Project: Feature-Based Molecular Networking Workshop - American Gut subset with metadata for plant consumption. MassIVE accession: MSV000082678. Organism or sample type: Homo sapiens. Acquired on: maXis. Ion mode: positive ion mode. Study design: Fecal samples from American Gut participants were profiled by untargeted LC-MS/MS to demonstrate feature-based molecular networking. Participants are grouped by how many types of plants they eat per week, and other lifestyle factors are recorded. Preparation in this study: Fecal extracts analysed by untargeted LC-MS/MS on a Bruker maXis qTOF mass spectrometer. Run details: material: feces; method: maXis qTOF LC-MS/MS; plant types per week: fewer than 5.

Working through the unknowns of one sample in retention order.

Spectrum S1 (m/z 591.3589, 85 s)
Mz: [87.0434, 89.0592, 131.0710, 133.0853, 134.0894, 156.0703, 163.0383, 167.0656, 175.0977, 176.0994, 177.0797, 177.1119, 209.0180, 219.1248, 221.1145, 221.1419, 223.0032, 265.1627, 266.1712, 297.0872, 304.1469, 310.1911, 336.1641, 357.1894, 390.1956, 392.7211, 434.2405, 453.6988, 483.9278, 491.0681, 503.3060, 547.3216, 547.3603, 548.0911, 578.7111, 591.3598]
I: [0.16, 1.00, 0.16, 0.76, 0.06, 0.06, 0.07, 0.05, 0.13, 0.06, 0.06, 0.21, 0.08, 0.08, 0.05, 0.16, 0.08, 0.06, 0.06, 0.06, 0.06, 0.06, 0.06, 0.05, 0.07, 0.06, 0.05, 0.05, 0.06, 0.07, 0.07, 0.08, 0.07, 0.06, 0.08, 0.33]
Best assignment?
[M+H]+ of C26H54O14, probably HO-PEG13-OH, OCCOCCOCCOCCOCCOCCOCCOCCOCCOCCOCCOCCOCCO. Likely class: Organooxygen compounds.
Ranked candidates for C26H54O14 [M+H]+: HO-PEG13-OH, OCCOCCOCCOCCOCCOCCOCCOCCOCCOCCOCCOCCOCCO, p=0.83 | not listed, p=0.17
Assigned peaks: 591.3598 C26H55O14+ precursor | 503.3060 C22H47O12+ (loss of C4H8O2) | 177.1119 C8H17O4+ | 163.0383 C9H7O3+ | 133.0853 C6H13O3+ | 131.0710 C6H11O3+ | 89.0592 C4H9O2+ | 87.0434 C4H7O2+

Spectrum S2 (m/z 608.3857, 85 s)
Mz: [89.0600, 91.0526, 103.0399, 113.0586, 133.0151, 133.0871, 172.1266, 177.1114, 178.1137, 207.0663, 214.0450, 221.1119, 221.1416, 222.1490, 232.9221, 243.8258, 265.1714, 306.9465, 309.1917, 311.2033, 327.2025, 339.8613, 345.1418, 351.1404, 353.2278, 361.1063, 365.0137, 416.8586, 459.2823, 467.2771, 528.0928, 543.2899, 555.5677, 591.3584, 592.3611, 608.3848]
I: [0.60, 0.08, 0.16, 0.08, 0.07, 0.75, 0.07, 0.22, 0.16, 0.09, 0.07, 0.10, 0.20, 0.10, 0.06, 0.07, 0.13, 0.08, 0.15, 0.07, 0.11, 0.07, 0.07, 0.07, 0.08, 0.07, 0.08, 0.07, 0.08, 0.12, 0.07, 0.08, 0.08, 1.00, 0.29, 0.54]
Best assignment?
Best ion formula, uncertain: C26H58NO14+.
Assigned peaks: 608.3848 C26H58NO14+ precursor | 591.3584 C26H55O14+ (loss of NH3) | 327.2025 C14H31O8+ | 309.1917 C14H29O7+ | 222.1490 C13H20NO2+ | 221.1416 C13H19NO2+• | 177.1114 C8H17O4+ | 103.0399 C4H7O3+ | 89.0600 C4H9O2+

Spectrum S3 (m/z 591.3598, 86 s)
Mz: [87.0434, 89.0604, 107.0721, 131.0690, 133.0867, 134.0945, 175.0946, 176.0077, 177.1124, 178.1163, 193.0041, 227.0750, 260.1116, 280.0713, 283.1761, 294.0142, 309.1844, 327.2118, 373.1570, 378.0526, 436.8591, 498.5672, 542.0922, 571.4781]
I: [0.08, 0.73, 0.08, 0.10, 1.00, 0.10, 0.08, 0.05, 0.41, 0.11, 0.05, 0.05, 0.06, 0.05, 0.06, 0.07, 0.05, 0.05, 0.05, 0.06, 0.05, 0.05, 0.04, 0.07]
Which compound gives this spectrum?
[M+H]+ of C26H54O14, probably HO-PEG13-OH, OCCOCCOCCOCCOCCOCCOCCOCCOCCOCCOCCOCCOCCO. Likely class: Organooxygen compounds. A better scan would help confirm this.
Ranked candidates for C26H54O14 [M+H]+: HO-PEG13-OH, OCCOCCOCCOCCOCCOCCOCCOCCOCCOCCOCCOCCOCCO, p=0.78 | not listed, p=0.22
Assigned peaks: 309.1844 C21H25O2+ | 283.1761 C12H27O7+ | 177.1124 C8H17O4+ | 133.0867 C6H13O3+ | 89.0604 C4H9O2+ | 87.0434 C4H7O2+

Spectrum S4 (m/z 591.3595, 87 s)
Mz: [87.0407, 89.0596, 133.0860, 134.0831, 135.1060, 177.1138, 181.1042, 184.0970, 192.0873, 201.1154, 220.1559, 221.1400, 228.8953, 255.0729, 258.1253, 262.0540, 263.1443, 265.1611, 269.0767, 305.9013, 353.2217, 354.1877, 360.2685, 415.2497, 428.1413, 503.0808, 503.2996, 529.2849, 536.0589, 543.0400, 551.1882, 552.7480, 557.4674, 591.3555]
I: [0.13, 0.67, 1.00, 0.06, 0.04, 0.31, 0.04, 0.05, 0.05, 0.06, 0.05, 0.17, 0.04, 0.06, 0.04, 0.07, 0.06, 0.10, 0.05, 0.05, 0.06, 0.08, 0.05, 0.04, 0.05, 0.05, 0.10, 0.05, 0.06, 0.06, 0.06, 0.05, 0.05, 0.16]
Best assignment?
[M+H]+ of C26H54O14, probably HO-PEG13-OH, OCCOCCOCCOCCOCCOCCOCCOCCOCCOCCOCCOCCOCCO. Likely class: Organooxygen compounds.
Ranked candidates for C26H54O14 [M+H]+: HO-PEG13-OH, OCCOCCOCCOCCOCCOCCOCCOCCOCCOCCOCCOCCOCCO, p=0.83 | not listed, p=0.17
Assigned peaks: 591.3555 C26H55O14+ precursor | 529.2849 C23H45O13+ (loss of C3H10O) | 133.0860 C6H13O3+ | 89.0596 C4H9O2+

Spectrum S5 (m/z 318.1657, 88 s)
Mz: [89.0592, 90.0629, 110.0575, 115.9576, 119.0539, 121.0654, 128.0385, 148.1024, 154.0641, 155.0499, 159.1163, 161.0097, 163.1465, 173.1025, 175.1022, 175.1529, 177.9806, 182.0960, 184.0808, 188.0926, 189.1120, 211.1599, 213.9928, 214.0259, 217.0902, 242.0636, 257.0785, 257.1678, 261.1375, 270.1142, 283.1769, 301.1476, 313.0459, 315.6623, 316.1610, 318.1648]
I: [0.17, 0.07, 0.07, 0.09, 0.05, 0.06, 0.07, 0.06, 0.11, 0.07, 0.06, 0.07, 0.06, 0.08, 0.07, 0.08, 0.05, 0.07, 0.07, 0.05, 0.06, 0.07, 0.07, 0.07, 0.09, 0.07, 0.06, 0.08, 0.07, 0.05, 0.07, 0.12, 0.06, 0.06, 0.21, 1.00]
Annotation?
Low-mass fragments fit 159.1163 C12H15+, 89.0592 C4H9O2+.

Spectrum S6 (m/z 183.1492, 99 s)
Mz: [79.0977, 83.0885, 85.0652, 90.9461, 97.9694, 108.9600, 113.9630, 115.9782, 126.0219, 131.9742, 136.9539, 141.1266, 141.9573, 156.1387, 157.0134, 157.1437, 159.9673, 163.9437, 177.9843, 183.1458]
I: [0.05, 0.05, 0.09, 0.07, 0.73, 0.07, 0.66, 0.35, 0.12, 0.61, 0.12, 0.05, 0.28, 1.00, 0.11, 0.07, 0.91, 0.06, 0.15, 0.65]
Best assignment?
Losses from the precursor: HCN to 156.1387. Low-mass fragments fit 156.1387 C9H18NO+, 85.0652 C5H9O+.

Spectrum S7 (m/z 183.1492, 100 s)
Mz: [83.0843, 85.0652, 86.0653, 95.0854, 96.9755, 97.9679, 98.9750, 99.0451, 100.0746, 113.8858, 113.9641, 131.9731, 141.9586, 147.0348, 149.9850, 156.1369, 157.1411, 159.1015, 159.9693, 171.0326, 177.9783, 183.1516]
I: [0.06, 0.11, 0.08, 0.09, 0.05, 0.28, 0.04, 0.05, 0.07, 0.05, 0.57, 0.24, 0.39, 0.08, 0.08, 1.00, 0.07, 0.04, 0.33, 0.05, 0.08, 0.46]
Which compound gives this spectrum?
Best ion formula, uncertain: C10H19N2O+. The call may need more than this one scan. Some main peaks are unassigned, so the spectrum may be mixed.

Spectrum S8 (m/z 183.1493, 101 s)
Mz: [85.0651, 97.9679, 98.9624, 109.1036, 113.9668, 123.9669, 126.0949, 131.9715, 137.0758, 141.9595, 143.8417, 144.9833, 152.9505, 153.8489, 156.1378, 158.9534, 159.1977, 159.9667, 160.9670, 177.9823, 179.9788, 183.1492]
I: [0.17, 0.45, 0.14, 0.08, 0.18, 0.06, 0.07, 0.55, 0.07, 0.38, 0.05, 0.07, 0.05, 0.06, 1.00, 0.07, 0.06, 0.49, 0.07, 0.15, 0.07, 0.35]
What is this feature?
C10H19N2O+; most likely C10H18N2O as [M+H]+. No structure assigned. Some main peaks are unassigned, so the spectrum may be mixed.

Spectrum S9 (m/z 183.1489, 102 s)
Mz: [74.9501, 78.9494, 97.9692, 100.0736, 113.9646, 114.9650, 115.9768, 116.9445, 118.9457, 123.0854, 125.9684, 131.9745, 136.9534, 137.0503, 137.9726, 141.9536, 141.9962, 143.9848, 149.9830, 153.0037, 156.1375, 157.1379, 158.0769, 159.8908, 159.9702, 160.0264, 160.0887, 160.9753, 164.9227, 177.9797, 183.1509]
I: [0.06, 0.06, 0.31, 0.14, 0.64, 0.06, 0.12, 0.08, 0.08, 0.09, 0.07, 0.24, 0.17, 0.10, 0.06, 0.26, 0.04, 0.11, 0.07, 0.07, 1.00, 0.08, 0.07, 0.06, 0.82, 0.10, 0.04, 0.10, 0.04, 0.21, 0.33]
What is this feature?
Best ion formula, uncertain: C10H19N2O+. The call may need more than this one scan. Some main peaks are unassigned, so the spectrum may be mixed.

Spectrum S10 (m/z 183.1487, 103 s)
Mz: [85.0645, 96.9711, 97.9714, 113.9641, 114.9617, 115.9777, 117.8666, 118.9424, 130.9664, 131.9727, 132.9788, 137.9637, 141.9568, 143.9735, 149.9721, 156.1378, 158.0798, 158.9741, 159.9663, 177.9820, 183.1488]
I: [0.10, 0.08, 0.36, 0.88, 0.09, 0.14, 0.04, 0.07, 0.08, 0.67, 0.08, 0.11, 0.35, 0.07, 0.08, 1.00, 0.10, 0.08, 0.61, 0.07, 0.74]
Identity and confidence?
C10H19N2O+; most likely C10H18N2O as [M+H]+. No structure assigned. Some main peaks are unassigned, so the spectrum may be mixed.

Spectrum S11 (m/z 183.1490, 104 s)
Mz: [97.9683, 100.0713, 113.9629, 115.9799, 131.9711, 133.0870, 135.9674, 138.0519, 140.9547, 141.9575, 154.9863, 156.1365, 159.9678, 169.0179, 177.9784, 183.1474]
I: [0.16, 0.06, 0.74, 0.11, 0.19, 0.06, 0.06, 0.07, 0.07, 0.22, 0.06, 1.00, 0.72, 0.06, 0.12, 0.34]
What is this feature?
Likely inorganic or metal-containing ion. A better scan would help confirm this.

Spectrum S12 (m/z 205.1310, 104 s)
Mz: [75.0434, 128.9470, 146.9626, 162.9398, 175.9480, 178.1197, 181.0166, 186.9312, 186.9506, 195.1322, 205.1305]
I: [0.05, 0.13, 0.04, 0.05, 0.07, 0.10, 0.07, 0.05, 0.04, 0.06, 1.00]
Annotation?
Ion formula C10H18N2NaO+; adduct and structure open. This ion alone may not settle the call.

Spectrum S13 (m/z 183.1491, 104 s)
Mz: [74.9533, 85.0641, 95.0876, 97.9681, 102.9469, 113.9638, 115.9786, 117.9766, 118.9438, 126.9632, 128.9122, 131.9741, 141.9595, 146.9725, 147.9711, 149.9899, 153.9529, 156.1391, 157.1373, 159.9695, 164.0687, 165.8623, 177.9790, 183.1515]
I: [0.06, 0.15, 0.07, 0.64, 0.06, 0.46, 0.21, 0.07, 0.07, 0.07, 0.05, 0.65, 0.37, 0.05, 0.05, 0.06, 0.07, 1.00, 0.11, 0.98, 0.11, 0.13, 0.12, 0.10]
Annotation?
Likely inorganic or metal-containing ion. A better scan would help confirm this.

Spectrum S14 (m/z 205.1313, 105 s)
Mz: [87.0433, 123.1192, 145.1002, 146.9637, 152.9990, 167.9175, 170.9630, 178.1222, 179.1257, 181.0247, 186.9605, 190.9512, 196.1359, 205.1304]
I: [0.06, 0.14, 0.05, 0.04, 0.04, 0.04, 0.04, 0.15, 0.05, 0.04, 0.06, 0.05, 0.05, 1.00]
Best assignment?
Ion formula C10H18N2NaO+; adduct and structure open. This ion alone may not settle the call.

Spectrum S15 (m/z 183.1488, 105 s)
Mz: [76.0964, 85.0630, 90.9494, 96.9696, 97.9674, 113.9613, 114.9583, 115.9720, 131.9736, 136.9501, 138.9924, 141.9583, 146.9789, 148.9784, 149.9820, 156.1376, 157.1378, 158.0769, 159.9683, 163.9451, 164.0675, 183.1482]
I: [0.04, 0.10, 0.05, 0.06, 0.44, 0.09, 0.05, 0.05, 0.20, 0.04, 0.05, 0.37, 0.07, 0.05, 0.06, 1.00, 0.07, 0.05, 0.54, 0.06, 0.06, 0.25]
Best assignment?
C10H19N2O+; most likely C10H18N2O as [M+H]+. No structure assigned. Some main peaks are unassigned, so the spectrum may be mixed.
